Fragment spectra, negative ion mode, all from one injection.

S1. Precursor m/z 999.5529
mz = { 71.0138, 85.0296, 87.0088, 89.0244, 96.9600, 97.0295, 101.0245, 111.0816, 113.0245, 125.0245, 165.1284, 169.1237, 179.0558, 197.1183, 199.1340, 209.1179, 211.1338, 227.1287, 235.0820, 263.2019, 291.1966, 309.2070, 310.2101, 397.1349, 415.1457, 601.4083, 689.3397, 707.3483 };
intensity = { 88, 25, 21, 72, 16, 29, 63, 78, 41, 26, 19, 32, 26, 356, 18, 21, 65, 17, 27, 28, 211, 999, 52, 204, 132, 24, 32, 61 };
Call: By mass alone: 111.0816 C7H11O-, 101.0245 C4H5O3-, 89.0244 C3H5O3-, 71.0138 C3H3O2-. Collision energy 27.5.

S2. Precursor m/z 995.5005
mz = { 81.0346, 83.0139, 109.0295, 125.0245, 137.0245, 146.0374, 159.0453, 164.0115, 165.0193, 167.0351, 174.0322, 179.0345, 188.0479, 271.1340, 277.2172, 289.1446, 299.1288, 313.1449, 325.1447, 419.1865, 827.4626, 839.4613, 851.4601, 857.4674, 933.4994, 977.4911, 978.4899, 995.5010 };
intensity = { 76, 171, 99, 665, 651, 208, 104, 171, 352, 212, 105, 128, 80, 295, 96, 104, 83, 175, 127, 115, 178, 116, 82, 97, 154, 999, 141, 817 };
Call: Precursor loses H2O to 977.4911. By mass alone: 125.0245 C6H5O3-, 109.0295 C6H5O2-, 83.0139 C4H3O2-, 81.0346 C5H5O-. Collision energy 27.5.

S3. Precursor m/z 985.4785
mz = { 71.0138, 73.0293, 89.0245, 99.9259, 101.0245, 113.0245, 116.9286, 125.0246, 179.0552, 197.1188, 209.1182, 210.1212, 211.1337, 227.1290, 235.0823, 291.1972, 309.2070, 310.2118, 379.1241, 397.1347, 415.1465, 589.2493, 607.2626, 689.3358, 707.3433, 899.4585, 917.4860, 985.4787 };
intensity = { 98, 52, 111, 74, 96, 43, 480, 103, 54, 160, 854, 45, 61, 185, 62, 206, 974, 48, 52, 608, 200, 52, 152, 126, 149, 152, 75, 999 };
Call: By mass alone: 125.0246 C6H5O3-, 101.0245 C4H5O3-, 89.0245 C3H5O3-, 73.0293 C3H5O2-, 71.0138 C3H3O2-. Collision energy 27.5.

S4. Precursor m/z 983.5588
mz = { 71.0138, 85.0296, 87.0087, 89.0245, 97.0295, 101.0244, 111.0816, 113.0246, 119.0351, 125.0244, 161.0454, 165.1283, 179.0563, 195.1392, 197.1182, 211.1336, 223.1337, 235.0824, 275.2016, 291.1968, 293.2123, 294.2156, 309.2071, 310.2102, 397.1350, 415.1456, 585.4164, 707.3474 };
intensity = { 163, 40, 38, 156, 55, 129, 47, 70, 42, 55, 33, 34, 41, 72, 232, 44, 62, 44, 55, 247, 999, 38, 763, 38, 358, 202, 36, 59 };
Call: By mass alone: 125.0244 C6H5O3-, 113.0246 C5H5O3-, 101.0244 C4H5O3-, 97.0295 C5H5O2-, 89.0245 C3H5O3-, 71.0138 C3H3O2-. Commonly read as 89.0245 (lactate), though other structures fit. Collision energy 27.5.

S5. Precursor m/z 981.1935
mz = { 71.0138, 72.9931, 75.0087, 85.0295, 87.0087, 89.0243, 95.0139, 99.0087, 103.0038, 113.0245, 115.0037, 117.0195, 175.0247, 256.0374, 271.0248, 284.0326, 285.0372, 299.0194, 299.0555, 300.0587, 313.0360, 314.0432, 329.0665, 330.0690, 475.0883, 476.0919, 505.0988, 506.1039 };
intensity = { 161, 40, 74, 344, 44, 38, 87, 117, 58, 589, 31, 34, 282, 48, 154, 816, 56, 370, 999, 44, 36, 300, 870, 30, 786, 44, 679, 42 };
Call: By mass alone: 113.0245 C5H5O3-, 103.0038 C3H3O4-, 99.0087 C4H3O3-, 95.0139 C5H3O2-, 85.0295 C4H5O2-, 75.0087 C2H3O3-, 71.0138 C3H3O2-. Commonly read as 113.0245 (hexuronic acid or hexose fragment), though other structures fit. Collision energy 27.5.

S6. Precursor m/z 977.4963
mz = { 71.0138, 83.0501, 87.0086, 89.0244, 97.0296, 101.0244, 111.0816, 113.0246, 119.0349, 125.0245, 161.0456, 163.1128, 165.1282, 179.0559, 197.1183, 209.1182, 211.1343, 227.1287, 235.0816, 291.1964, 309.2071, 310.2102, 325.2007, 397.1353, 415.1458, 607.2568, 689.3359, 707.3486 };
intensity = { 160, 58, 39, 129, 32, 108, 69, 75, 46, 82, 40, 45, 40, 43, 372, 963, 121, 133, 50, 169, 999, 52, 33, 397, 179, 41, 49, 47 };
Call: By mass alone: 125.0245 C6H5O3-, 113.0246 C5H5O3-, 111.0816 C7H11O-, 101.0244 C4H5O3-, 89.0244 C3H5O3-, 83.0501 C5H7O-, 71.0138 C3H3O2-. Collision energy 27.5.

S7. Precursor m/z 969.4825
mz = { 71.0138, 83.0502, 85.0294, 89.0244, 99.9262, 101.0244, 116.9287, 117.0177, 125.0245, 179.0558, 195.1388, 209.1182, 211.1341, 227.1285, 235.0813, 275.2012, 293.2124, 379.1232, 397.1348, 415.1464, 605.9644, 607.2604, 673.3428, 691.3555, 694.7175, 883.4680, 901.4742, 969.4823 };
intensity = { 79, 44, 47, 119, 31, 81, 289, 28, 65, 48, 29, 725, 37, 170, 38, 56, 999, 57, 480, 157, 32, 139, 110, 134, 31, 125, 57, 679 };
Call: By mass alone: 125.0245 C6H5O3-, 101.0244 C4H5O3-, 89.0244 C3H5O3-, 71.0138 C3H3O2-. Collision energy 27.5.

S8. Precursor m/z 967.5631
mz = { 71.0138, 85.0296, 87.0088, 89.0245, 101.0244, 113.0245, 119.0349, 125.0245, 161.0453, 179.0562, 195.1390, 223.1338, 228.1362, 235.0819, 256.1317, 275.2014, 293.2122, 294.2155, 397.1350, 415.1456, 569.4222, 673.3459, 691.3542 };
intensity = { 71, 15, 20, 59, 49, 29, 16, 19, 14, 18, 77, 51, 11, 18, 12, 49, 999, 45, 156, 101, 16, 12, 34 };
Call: By mass alone: 89.0245 C3H5O3-, 71.0138 C3H3O2-. Collision energy 27.5.

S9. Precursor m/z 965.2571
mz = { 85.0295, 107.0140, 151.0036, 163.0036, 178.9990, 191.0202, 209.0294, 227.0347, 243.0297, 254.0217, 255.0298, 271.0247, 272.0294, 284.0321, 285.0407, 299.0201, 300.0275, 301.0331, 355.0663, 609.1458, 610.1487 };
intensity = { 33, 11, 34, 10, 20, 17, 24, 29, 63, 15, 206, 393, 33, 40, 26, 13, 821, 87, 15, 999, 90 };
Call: Best ion formula, uncertain: C43H49O25-. Confidence 0.73. Collision energy 27.5.
Peaks:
609.1458 C27H29O16-
300.0275 C15H8O7-•
243.0297 C13H7O5-

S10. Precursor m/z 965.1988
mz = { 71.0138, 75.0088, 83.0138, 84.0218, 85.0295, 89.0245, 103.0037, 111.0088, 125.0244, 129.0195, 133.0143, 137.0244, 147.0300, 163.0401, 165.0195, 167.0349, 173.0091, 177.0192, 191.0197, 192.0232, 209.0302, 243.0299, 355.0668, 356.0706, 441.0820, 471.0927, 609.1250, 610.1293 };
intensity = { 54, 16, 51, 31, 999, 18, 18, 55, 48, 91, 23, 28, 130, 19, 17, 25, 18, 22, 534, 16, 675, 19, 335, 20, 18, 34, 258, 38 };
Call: By mass alone: 147.0300 C5H7O5-, 129.0195 C5H5O4-, 111.0088 C5H3O3-, 85.0295 C4H5O2-, 83.0138 C4H3O2-, 71.0138 C3H3O2-. Collision energy 27.5.

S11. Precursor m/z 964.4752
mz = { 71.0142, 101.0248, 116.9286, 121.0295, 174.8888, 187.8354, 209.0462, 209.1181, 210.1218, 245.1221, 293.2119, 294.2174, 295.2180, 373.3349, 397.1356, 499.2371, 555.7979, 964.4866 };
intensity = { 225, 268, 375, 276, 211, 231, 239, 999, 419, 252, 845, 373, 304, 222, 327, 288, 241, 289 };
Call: By mass alone: 101.0248 C4H5O3-, 71.0142 C3H3O2-. Collision energy 27.5.

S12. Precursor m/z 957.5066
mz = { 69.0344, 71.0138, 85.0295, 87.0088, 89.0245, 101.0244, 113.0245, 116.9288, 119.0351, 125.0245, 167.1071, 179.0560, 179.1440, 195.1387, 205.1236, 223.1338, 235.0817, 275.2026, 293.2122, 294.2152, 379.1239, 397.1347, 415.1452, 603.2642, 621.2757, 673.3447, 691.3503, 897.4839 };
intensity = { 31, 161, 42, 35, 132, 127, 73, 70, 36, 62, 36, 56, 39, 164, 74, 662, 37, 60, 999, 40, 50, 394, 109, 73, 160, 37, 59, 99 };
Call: Best ion formula, uncertain: C48H77O19-. Confidence 0.76. Collision energy 27.5.
Peaks:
621.2757 C28H45O15-
415.1452 C15H27O13-
397.1347 C15H25O12-
293.2122 C18H29O3-
275.2026 C18H27O2-
223.1338 C13H19O3-
205.1236 C13H17O2-
195.1387 C12H19O2-
179.0560 C6H11O6-
125.0245 C6H5O3-
113.0245 C5H5O3-
101.0244 C4H5O3-
89.0245 C3H5O3-
85.0295 C4H5O2-
71.0138 C3H3O2-

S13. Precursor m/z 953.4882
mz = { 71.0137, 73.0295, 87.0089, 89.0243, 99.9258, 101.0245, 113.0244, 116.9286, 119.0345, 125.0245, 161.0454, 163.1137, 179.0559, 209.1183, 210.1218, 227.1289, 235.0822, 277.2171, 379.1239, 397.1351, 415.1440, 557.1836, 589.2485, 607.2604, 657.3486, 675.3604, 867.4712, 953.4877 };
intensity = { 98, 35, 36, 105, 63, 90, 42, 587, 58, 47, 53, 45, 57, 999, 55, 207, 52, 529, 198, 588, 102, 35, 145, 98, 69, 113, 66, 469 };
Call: By mass alone: 101.0245 C4H5O3-, 89.0243 C3H5O3-, 71.0137 C3H3O2-. Collision energy 27.5.

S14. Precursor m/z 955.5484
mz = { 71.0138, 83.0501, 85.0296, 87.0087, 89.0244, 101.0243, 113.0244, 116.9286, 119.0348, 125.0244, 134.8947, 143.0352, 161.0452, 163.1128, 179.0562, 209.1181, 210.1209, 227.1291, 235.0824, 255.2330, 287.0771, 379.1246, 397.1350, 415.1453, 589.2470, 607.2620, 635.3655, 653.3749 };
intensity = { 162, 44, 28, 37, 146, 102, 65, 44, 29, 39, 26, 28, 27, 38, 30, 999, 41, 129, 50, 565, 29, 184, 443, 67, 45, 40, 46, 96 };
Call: By mass alone: 113.0244 C5H5O3-, 101.0243 C4H5O3-, 89.0244 C3H5O3-, 71.0138 C3H3O2-. Collision energy 27.5.

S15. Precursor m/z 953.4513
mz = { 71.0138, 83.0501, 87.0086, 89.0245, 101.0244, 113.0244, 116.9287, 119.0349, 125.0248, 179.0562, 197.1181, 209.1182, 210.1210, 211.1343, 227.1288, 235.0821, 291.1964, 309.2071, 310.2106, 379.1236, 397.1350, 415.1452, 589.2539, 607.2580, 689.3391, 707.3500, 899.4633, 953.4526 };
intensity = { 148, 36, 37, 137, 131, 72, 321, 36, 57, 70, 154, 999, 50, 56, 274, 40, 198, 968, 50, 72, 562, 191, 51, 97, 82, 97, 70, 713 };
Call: Best ion formula, uncertain: C45H74ClO19-. Confidence 0.59. Collision energy 27.5.
Peaks:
953.4526 C45H74ClO19- (precursor)
899.4633 C45H71O18- (loss of H3ClO)
707.3500 C33H55O16-
689.3391 C33H53O15-
415.1452 C15H27O13-
397.1350 C15H25O12-
309.2071 C18H29O4-
291.1964 C18H27O3-
235.0821 C9H15O7-
227.1288 C12H19O4-
211.1343 C12H19O3-
209.1182 C12H17O3-
197.1181 C11H17O3-
179.0562 C6H11O6-
125.0248 C6H5O3-
113.0244 C5H5O3-
101.0244 C4H5O3-
89.0245 C3H5O3-
71.0138 C3H3O2-

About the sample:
Source given for the study: Biancaea decapetala
Mass spectrometer: Q Exactive
Study: Reference metabolome of Biancaea decapetala, several tissues, redundant spectra removed
